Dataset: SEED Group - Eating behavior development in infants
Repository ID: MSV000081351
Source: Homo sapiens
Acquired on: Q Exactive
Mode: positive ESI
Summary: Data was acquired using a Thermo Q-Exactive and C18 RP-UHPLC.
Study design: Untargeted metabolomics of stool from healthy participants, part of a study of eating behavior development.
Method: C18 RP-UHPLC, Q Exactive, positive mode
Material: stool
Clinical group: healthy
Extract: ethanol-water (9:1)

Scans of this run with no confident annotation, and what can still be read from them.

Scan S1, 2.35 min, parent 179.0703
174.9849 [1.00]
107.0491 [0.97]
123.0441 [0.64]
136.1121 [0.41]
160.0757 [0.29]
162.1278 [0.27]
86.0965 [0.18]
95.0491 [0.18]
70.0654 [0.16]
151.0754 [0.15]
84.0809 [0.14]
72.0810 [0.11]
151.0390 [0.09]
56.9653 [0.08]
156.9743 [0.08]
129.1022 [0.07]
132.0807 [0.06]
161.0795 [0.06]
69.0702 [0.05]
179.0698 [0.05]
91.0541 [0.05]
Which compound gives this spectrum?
Neutral losses: CO to 151.0754. Low-mass fragments fit 72.0810 C4H10N+, 70.0654 C4H8N+.

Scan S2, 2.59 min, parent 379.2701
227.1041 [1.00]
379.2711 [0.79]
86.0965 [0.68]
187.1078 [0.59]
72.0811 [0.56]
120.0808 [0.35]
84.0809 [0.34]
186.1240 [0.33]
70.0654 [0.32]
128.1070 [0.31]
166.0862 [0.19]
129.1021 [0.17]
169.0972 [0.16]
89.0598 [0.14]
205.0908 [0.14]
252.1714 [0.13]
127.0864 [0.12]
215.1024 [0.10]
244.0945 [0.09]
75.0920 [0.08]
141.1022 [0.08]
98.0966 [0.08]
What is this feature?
Low-mass fragments fit 120.0808 C8H10N+, 98.0966 C6H12N+, 89.0598 C4H9O2+, 86.0965 C5H12N+, 84.0809 C5H10N+, 75.0920 C3H11N2+, 72.0811 C4H10N+, 70.0654 C4H8N+. Candidate ion formulas, none certain: C20H35N4O3+ (score 0.16, explains 80%).

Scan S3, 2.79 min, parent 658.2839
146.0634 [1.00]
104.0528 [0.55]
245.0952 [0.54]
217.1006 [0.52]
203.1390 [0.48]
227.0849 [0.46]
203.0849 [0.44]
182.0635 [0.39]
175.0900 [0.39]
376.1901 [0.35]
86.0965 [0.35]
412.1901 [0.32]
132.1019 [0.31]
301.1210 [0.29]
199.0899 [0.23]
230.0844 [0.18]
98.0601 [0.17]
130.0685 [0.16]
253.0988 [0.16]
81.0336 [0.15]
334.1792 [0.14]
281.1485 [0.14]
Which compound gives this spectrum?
Neutral losses: C12H20O10 to 334.1792. Low-mass fragments fit 98.0601 C5H8NO+, 86.0965 C5H12N+, 81.0336 C5H5O+.
